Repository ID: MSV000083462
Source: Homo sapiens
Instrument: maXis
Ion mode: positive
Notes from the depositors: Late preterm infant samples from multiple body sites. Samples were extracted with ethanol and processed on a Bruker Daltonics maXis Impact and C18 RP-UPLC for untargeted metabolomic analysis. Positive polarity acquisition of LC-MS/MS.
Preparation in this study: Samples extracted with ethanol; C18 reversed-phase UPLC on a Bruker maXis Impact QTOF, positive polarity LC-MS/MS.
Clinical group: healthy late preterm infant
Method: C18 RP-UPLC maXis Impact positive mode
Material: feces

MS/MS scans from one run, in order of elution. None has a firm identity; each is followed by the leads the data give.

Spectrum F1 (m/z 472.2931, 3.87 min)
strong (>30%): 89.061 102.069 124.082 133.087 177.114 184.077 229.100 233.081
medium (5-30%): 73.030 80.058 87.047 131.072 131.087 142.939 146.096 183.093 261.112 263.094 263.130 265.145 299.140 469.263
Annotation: Ion formula probably C24H42NO8+. This scan alone may not settle the call. (p = 0.77)

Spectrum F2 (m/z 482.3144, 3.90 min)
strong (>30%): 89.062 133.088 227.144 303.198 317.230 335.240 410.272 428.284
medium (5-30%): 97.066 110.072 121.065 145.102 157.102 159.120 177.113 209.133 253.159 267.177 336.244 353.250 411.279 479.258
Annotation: Likely formula C26H43NO7 ([M+H]+, ion C26H44NO7+). Class: Steroids and steroid derivatives. This scan alone may not settle the call. (p = 0.91).
Ranked candidates for C26H43NO7 [M+H]+: CC(CCC(=O)NCC(=O)O)C1CCC2C3C(O)CC4C(O)C(O)CCC4(C)C3CC(O)C12C (5%) | CC(CCC(=O)NCC(=O)O)C1CCC2C3C(O)C(O)C4CC(O)CCC4(C)C3CC(O)C12C (in silico) (5%) | CC(CCC(=O)NCC(=O)O)C1CCC2C3C(O)CC4CC(O)CC(O)C4(C)C3CC(O)C12C (in silico) (3%) | none of these (87%)

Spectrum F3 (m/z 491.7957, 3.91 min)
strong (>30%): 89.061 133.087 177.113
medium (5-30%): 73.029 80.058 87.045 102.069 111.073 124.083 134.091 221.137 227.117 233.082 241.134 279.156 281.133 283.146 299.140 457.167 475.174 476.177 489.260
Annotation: Low-mass fragments fit 89.061 C4H9O2+, 87.045 C4H7O2+, 73.029 C3H5O2+. Often a marker: 89.061 (polyethylene glycol unit); isomers are possible.

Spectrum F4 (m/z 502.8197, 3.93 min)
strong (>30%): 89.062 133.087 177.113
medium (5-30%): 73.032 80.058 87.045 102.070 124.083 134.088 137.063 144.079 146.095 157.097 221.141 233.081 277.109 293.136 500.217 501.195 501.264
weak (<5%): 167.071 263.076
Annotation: Low-mass fragments fit 89.062 C4H9O2+, 87.045 C4H7O2+. Often a marker: 89.062 (polyethylene glycol unit); isomers are possible.

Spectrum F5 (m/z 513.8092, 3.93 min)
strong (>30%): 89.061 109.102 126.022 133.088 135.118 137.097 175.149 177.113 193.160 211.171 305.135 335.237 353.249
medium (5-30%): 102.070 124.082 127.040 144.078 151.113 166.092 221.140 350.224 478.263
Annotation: Low-mass fragments fit 135.118 C10H15+, 109.102 C8H13+, 89.061 C4H9O2+. Often a marker: 89.061 (polyethylene glycol unit); isomers are possible.

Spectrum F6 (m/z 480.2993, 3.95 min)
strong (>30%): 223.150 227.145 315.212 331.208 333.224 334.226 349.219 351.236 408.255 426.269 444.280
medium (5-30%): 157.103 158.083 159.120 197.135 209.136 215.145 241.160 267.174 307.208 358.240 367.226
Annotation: Likely formula C26H41NO7 ([M+H]+, ion C26H42NO7+). Class: Steroids and steroid derivatives. (p = 0.82)

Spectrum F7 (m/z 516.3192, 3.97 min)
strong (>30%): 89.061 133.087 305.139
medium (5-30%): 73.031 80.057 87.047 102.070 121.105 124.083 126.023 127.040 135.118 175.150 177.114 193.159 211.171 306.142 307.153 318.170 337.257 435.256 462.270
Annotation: Ion formula probably C26H46NO9+. This scan alone may not settle the call. (p = 0.72)

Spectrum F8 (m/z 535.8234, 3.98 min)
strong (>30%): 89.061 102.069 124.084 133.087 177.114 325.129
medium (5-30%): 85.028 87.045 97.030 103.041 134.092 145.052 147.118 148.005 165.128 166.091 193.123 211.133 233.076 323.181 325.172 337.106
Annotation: Low-mass fragments fit 89.061 C4H9O2+, 87.045 C4H7O2+. Often a marker: 89.061 (polyethylene glycol unit); isomers are possible.
